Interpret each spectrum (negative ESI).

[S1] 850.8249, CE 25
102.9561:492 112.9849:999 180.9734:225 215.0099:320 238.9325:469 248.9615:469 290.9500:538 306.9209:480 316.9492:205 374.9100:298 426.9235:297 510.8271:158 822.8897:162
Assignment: Reads as salt cluster ion (C10H15O26PNa10K-). RT 1287 s.

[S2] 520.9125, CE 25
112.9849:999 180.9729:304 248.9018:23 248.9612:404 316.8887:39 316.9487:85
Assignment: Reads as inorganic or metal-containing ion. RT 1287 s.

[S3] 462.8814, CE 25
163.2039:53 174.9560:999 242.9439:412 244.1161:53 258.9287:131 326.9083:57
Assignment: Reads as inorganic or metal-containing ion. RT 1287 s.

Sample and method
Organism or sample type: Homo sapiens
Mass spectrometer: ABI Sciex 6600 TripleTOF
Material: Cultured cells
Strain: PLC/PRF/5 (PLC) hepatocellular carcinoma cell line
Genotype: circLARP2 knockout
Sample: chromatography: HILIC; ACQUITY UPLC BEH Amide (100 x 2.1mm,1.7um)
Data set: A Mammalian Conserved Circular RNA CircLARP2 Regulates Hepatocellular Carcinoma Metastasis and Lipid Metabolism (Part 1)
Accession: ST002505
